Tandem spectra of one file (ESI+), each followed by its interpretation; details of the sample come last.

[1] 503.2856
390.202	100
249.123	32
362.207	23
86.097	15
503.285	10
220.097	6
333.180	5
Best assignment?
By mass alone: 86.097 C5H12N+. Candidate ion formulas, none certain: C26H39N4O6+, score 0.08. Elutes at 4.1 min.

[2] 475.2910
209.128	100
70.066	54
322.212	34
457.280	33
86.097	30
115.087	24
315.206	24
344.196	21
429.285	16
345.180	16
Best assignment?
Best ion formula, uncertain: C25H39N4O5+. Elutes at 4.1 min.
Peak formulas, by exact mass: 70.066 C4H8N+; 86.097 C5H12N+; 115.087 C5H11N2O+; 209.128 C11H17N2O2+; 315.206 C19H27N2O2+ (C6H12N2O3 lost); 322.212 C17H28N3O3+ (C8H11NO2 lost); 344.196 C19H26N3O3+ (C6H13NO2 lost); 345.180 C19H25N2O4+ (C6H14N2O lost); 429.285 C24H37N4O3+ (CH2O2 lost); 457.280 C25H37N4O4+ (H2O lost)

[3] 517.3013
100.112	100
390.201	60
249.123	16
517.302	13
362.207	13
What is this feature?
Best ion formula, uncertain: C27H41N4O6+. Elutes at 4.1 min.
Peak formulas, by exact mass: 100.112 C6H14N+; 249.123 C13H17N2O3+; 362.207 C19H28N3O4+ (C8H13NO2 lost); 390.201 C20H28N3O5+ (C7H13NO lost); 517.302 C27H41N4O6+ (precursor)

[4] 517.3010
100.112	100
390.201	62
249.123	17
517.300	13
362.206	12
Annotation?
Best ion formula, uncertain: C27H41N4O6+. Elutes at 4.1 min.
Peak formulas, by exact mass: 100.112 C6H14N+; 249.123 C13H17N2O3+; 362.206 C19H28N3O4+ (C8H13NO2 lost); 390.201 C20H28N3O5+ (C7H13NO lost); 517.300 C27H41N4O6+ (precursor)

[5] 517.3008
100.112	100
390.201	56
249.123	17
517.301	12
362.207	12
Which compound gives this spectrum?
Best ion formula, uncertain: C27H41N4O6+. Elutes at 4.1 min.
Peak formulas, by exact mass: 100.112 C6H14N+; 249.123 C13H17N2O3+; 362.207 C19H28N3O4+ (C8H13NO2 lost); 390.201 C20H28N3O5+ (C7H13NO lost); 517.301 C27H41N4O6+ (precursor)

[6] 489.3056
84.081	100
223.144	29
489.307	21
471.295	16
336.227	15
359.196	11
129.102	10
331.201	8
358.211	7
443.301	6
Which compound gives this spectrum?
C26H41N4O5+; most likely C26H40N4O5 as [M+H]+. No structure assigned. Likely class: Carboxylic acids and derivatives. Elutes at 4.1 min.
Peak formulas, by exact mass: 84.081 C5H10N+; 129.102 C6H13N2O+; 223.144 C12H19N2O2+; 331.201 C19H27N2O3+ (C7H14N2O2 lost); 336.227 C18H30N3O3+ (C8H11NO2 lost); 358.211 C20H28N3O3+ (C6H13NO2 lost); 359.196 C20H27N2O4+ (C6H14N2O lost); 443.301 C25H39N4O3+ (CH2O2 lost); 471.295 C26H39N4O4+ (H2O lost); 489.307 C26H41N4O5+ (precursor)
Chance of each structure for C26H40N4O5 [M+H]+: CC(C)CC1NC(=O)C(NC(=O)C2CCCN2C)C(C(C)C)Oc2ccc(cc2)C(O)CNC1=O (in silico) (9%); CCC(C)C1NC(=O)C(NC(=O)C(N)C(C)(O)CC)C(C(C)C)Oc2ccc(cc2)C=CNC1=O (in silico) (3%); not listed (88%)

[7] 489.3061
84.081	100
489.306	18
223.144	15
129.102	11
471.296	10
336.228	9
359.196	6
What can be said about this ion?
C26H41N4O5+; most likely C26H40N4O5 as [M+H]+. No structure assigned. Likely class: Carboxylic acids and derivatives. Elutes at 4.1 min.
Peak formulas, by exact mass: 84.081 C5H10N+; 129.102 C6H13N2O+; 223.144 C12H19N2O2+; 336.228 C18H30N3O3+ (C8H11NO2 lost); 359.196 C20H27N2O4+ (C6H14N2O lost); 471.296 C26H39N4O4+ (H2O lost); 489.306 C26H41N4O5+ (precursor)
Chance of each structure for C26H40N4O5 [M+H]+: CC(C)CC1NC(=O)C(NC(=O)C2CCCN2C)C(C(C)C)Oc2ccc(cc2)C(O)CNC1=O (in silico) (9%); CCC(C)C1NC(=O)C(NC(=O)C(N)C(C)(O)CC)C(C(C)C)Oc2ccc(cc2)C=CNC1=O (in silico) (3%); not listed (88%)

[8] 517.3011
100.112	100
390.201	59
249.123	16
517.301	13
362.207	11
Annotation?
Best ion formula, uncertain: C27H41N4O6+. Elutes at 4.2 min.
Peak formulas, by exact mass: 100.112 C6H14N+; 249.123 C13H17N2O3+; 362.207 C19H28N3O4+ (C8H13NO2 lost); 390.201 C20H28N3O5+ (C7H13NO lost); 517.301 C27H41N4O6+ (precursor)

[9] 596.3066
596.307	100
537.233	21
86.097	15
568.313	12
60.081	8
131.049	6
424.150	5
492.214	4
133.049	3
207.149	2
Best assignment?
Best ion formula, uncertain: C30H46NO11+. A better scan would help confirm this. Elutes at 4.2 min.
Peak formulas, by exact mass: 60.081 C3H10N+; 86.097 C5H12N+; 131.049 C9H7O+; 133.049 C5H9O4+; 492.214 C29H32O7+•; 537.233 C27H37O11+ (C3H9N lost); 568.313 C29H46NO10+ (CO lost); 596.307 C30H46NO11+ (precursor)

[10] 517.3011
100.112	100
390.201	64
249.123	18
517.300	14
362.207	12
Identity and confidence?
Best ion formula, uncertain: C27H41N4O6+. Elutes at 4.2 min.
Peak formulas, by exact mass: 100.112 C6H14N+; 249.123 C13H17N2O3+; 362.207 C19H28N3O4+ (C8H13NO2 lost); 390.201 C20H28N3O5+ (C7H13NO lost); 517.300 C27H41N4O6+ (precursor)

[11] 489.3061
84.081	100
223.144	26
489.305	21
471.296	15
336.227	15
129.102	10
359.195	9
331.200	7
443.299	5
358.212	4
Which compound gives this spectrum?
C26H41N4O5+; most likely C26H40N4O5 as [M+H]+. No structure assigned. Likely class: Carboxylic acids and derivatives. Elutes at 4.2 min.
Peak formulas, by exact mass: 84.081 C5H10N+; 129.102 C6H13N2O+; 223.144 C12H19N2O2+; 331.200 C19H27N2O3+ (C7H14N2O2 lost); 336.227 C18H30N3O3+ (C8H11NO2 lost); 358.212 C20H28N3O3+ (C6H13NO2 lost); 359.195 C20H27N2O4+ (C6H14N2O lost); 471.296 C26H39N4O4+ (H2O lost); 489.305 C26H41N4O5+ (precursor)
Chance of each structure for C26H40N4O5 [M+H]+: CC(C)CC1NC(=O)C(NC(=O)C2CCCN2C)C(C(C)C)Oc2ccc(cc2)C(O)CNC1=O (in silico) (9%); CCC(C)C1NC(=O)C(NC(=O)C(N)C(C)(O)CC)C(C(C)C)Oc2ccc(cc2)C=CNC1=O (in silico) (3%); not listed (88%)

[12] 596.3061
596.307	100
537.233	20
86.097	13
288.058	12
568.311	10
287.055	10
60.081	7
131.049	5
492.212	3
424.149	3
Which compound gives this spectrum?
Best ion formula, uncertain: C30H46NO11+. A better scan would help confirm this. Elutes at 4.2 min.
Peak formulas, by exact mass: 60.081 C3H10N+; 86.097 C5H12N+; 131.049 C9H7O+; 287.055 C15H11O6+; 537.233 C27H37O11+ (C3H9N lost); 568.311 C29H46NO10+ (CO lost); 596.307 C30H46NO11+ (precursor)

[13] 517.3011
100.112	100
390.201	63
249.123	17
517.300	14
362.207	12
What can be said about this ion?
Best ion formula, uncertain: C27H41N4O6+. Elutes at 4.2 min.
Peak formulas, by exact mass: 100.112 C6H14N+; 249.123 C13H17N2O3+; 362.207 C19H28N3O4+ (C8H13NO2 lost); 390.201 C20H28N3O5+ (C7H13NO lost); 517.300 C27H41N4O6+ (precursor)

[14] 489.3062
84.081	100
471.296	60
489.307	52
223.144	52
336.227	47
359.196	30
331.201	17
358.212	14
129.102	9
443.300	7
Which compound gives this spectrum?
C26H41N4O5+; most likely C26H40N4O5 as [M+H]+. No structure assigned. Likely class: Carboxylic acids and derivatives. Elutes at 4.2 min.
Peak formulas, by exact mass: 84.081 C5H10N+; 129.102 C6H13N2O+; 223.144 C12H19N2O2+; 331.201 C19H27N2O3+ (C7H14N2O2 lost); 336.227 C18H30N3O3+ (C8H11NO2 lost); 358.212 C20H28N3O3+ (C6H13NO2 lost); 359.196 C20H27N2O4+ (C6H14N2O lost); 443.300 C25H39N4O3+ (CH2O2 lost); 471.296 C26H39N4O4+ (H2O lost); 489.307 C26H41N4O5+ (precursor)
Chance of each structure for C26H40N4O5 [M+H]+: CC(C)CC1NC(=O)C(NC(=O)C2CCCN2C)C(C(C)C)Oc2ccc(cc2)C(O)CNC1=O (in silico) (9%); CCC(C)C1NC(=O)C(NC(=O)C(N)C(C)(O)CC)C(C(C)C)Oc2ccc(cc2)C=CNC1=O (in silico) (3%); not listed (88%)

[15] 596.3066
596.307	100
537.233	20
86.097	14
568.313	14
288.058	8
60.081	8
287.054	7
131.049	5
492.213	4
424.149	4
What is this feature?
Best ion formula, uncertain: C30H46NO11+. A better scan would help confirm this. Elutes at 4.2 min.
Peak formulas, by exact mass: 60.081 C3H10N+; 86.097 C5H12N+; 131.049 C9H7O+; 287.054 C15H11O6+; 492.213 C29H32O7+•; 537.233 C27H37O11+ (C3H9N lost); 568.313 C29H46NO10+ (CO lost); 596.307 C30H46NO11+ (precursor)

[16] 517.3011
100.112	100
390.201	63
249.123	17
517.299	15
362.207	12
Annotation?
Best ion formula, uncertain: C27H41N4O6+. Elutes at 4.2 min.
Peak formulas, by exact mass: 100.112 C6H14N+; 249.123 C13H17N2O3+; 362.207 C19H28N3O4+ (C8H13NO2 lost); 390.201 C20H28N3O5+ (C7H13NO lost); 517.299 C27H41N4O6+ (precursor)

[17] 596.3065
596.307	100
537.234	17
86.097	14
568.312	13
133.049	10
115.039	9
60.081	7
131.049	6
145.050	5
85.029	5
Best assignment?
Best ion formula, uncertain: C30H46NO11+. A better scan would help confirm this. Elutes at 4.2 min.
Peak formulas, by exact mass: 60.081 C3H10N+; 85.029 C4H5O2+; 86.097 C5H12N+; 115.039 C5H7O3+; 131.049 C9H7O+; 133.049 C5H9O4+; 145.050 C6H9O4+; 537.234 C27H37O11+ (C3H9N lost); 568.312 C29H46NO10+ (CO lost); 596.307 C30H46NO11+ (precursor)

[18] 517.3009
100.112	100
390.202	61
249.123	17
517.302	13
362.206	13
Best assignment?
Best ion formula, uncertain: C27H41N4O6+. Elutes at 4.2 min.
Peak formulas, by exact mass: 100.112 C6H14N+; 249.123 C13H17N2O3+; 362.206 C19H28N3O4+ (C8H13NO2 lost); 390.202 C20H28N3O5+ (C7H13NO lost); 517.302 C27H41N4O6+ (precursor)

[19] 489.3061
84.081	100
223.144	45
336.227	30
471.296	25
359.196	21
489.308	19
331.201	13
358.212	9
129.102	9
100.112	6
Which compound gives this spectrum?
C26H41N4O5+; most likely C26H40N4O5 as [M+H]+. No structure assigned. Likely class: Carboxylic acids and derivatives. Elutes at 4.2 min.
Peak formulas, by exact mass: 84.081 C5H10N+; 100.112 C6H14N+; 129.102 C6H13N2O+; 223.144 C12H19N2O2+; 331.201 C19H27N2O3+ (C7H14N2O2 lost); 336.227 C18H30N3O3+ (C8H11NO2 lost); 358.212 C20H28N3O3+ (C6H13NO2 lost); 359.196 C20H27N2O4+ (C6H14N2O lost); 471.296 C26H39N4O4+ (H2O lost); 489.308 C26H41N4O5+ (precursor)
Chance of each structure for C26H40N4O5 [M+H]+: CC(C)CC1NC(=O)C(NC(=O)C2CCCN2C)C(C(C)C)Oc2ccc(cc2)C(O)CNC1=O (in silico) (9%); CCC(C)C1NC(=O)C(NC(=O)C(N)C(C)(O)CC)C(C(C)C)Oc2ccc(cc2)C=CNC1=O (in silico) (3%); not listed (88%)

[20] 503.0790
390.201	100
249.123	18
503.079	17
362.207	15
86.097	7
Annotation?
Ion formula C21H20NaO13+; adduct and structure open. A better scan would help confirm this. Much of the strong signal is not assigned to this ion. Elutes at 4.2 min.

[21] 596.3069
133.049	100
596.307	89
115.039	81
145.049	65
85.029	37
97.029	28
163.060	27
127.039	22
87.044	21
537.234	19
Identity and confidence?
Best ion formula, uncertain: C30H46NO11+. Elutes at 4.2 min.
Peak formulas, by exact mass: 85.029 C4H5O2+; 87.044 C4H7O2+; 97.029 C5H5O2+; 115.039 C5H7O3+; 127.039 C6H7O3+; 133.049 C5H9O4+; 145.049 C6H9O4+; 163.060 C6H11O5+; 537.234 C27H37O11+ (C3H9N lost); 596.307 C30H46NO11+ (precursor)

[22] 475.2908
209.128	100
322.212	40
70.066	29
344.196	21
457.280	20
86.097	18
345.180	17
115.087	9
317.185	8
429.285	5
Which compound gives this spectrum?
Best ion formula, uncertain: C25H39N4O5+. Elutes at 4.3 min.
Peak formulas, by exact mass: 70.066 C4H8N+; 86.097 C5H12N+; 115.087 C5H11N2O+; 209.128 C11H17N2O2+; 317.185 C18H25N2O3+ (C7H14N2O2 lost); 322.212 C17H28N3O3+ (C8H11NO2 lost); 344.196 C19H26N3O3+ (C6H13NO2 lost); 345.180 C19H25N2O4+ (C6H14N2O lost); 429.285 C24H37N4O3+ (CH2O2 lost); 457.280 C25H37N4O4+ (H2O lost)

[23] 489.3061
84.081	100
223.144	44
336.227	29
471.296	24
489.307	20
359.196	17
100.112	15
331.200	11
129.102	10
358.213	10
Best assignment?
C26H41N4O5+; most likely C26H40N4O5 as [M+H]+. No structure assigned. Elutes at 4.3 min.
Peak formulas, by exact mass: 84.081 C5H10N+; 100.112 C6H14N+; 129.102 C6H13N2O+; 223.144 C12H19N2O2+; 331.200 C19H27N2O3+ (C7H14N2O2 lost); 336.227 C18H30N3O3+ (C8H11NO2 lost); 358.213 C20H28N3O3+ (C6H13NO2 lost); 359.196 C20H27N2O4+ (C6H14N2O lost); 471.296 C26H39N4O4+ (H2O lost); 489.307 C26H41N4O5+ (precursor)
Chance of each structure for C26H40N4O5 [M+H]+: CC(C)CC1NC(=O)C(NC(=O)C2CCCN2C)C(C(C)C)Oc2ccc(cc2)C(O)CNC1=O (in silico) (9%); CCC(C)C1NC(=O)C(NC(=O)C(N)C(C)(O)CC)C(C(C)C)Oc2ccc(cc2)C=CNC1=O (in silico) (3%); not listed (88%)

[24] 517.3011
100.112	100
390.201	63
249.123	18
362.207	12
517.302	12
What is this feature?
Best ion formula, uncertain: C27H41N4O6+. Elutes at 4.3 min.
Peak formulas, by exact mass: 100.112 C6H14N+; 249.123 C13H17N2O3+; 362.207 C19H28N3O4+ (C8H13NO2 lost); 390.201 C20H28N3O5+ (C7H13NO lost); 517.302 C27H41N4O6+ (precursor)

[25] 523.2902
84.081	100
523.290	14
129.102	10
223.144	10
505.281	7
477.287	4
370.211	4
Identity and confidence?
By mass alone: 84.081 C5H10N+. Possible markers: 84.081 (lysine or pipecolate immonium). Candidate ion formulas, none certain: C29H39N4O5+, score 0.14. Elutes at 4.3 min.

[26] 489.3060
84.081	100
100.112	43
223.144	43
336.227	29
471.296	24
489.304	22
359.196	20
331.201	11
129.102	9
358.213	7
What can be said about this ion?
C26H41N4O5+; most likely C26H40N4O5 as [M+H]+. No structure assigned. Likely class: Carboxylic acids and derivatives. Elutes at 4.3 min.
Peak formulas, by exact mass: 84.081 C5H10N+; 100.112 C6H14N+; 129.102 C6H13N2O+; 223.144 C12H19N2O2+; 331.201 C19H27N2O3+ (C7H14N2O2 lost); 336.227 C18H30N3O3+ (C8H11NO2 lost); 358.213 C20H28N3O3+ (C6H13NO2 lost); 359.196 C20H27N2O4+ (C6H14N2O lost); 471.296 C26H39N4O4+ (H2O lost); 489.304 C26H41N4O5+ (precursor)
Chance of each structure for C26H40N4O5 [M+H]+: CC(C)CC1NC(=O)C(NC(=O)C2CCCN2C)C(C(C)C)Oc2ccc(cc2)C(O)CNC1=O (in silico) (9%); CCC(C)C1NC(=O)C(NC(=O)C(N)C(C)(O)CC)C(C(C)C)Oc2ccc(cc2)C=CNC1=O (in silico) (3%); not listed (88%)

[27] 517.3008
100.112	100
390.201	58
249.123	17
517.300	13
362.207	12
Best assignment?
Best ion formula, uncertain: C27H41N4O6+. Elutes at 4.3 min.
Peak formulas, by exact mass: 100.112 C6H14N+; 249.123 C13H17N2O3+; 362.207 C19H28N3O4+ (C8H13NO2 lost); 390.201 C20H28N3O5+ (C7H13NO lost); 517.300 C27H41N4O6+ (precursor)

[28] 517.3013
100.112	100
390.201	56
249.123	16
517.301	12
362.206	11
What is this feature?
Best ion formula, uncertain: C27H41N4O6+. Elutes at 4.3 min.
Peak formulas, by exact mass: 100.112 C6H14N+; 249.123 C13H17N2O3+; 362.206 C19H28N3O4+ (C8H13NO2 lost); 390.201 C20H28N3O5+ (C7H13NO lost); 517.301 C27H41N4O6+ (precursor)

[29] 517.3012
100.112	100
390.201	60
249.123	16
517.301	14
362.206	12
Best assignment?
Best ion formula, uncertain: C27H41N4O6+. Elutes at 4.3 min.
Peak formulas, by exact mass: 100.112 C6H14N+; 249.123 C13H17N2O3+; 362.206 C19H28N3O4+ (C8H13NO2 lost); 390.201 C20H28N3O5+ (C7H13NO lost); 517.301 C27H41N4O6+ (precursor)

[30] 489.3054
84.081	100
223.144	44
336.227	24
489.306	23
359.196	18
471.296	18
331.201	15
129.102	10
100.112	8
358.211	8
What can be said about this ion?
C26H41N4O5+; most likely C26H40N4O5 as [M+H]+. No structure assigned. Likely class: Carboxylic acids and derivatives. Elutes at 4.3 min.
Peak formulas, by exact mass: 84.081 C5H10N+; 100.112 C6H14N+; 129.102 C6H13N2O+; 223.144 C12H19N2O2+; 331.201 C19H27N2O3+ (C7H14N2O2 lost); 336.227 C18H30N3O3+ (C8H11NO2 lost); 358.211 C20H28N3O3+ (C6H13NO2 lost); 359.196 C20H27N2O4+ (C6H14N2O lost); 471.296 C26H39N4O4+ (H2O lost); 489.306 C26H41N4O5+ (precursor)
Chance of each structure for C26H40N4O5 [M+H]+: CC(C)CC1NC(=O)C(NC(=O)C2CCCN2C)C(C(C)C)Oc2ccc(cc2)C(O)CNC1=O (in silico) (9%); CCC(C)C1NC(=O)C(NC(=O)C(N)C(C)(O)CC)C(C(C)C)Oc2ccc(cc2)C=CNC1=O (in silico) (3%); not listed (88%)

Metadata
Species: Ceanothus americanus
Instrument: Orbitrap Fusion
This injection: material: stem; setting: botanical garden, adult live plants
Dataset: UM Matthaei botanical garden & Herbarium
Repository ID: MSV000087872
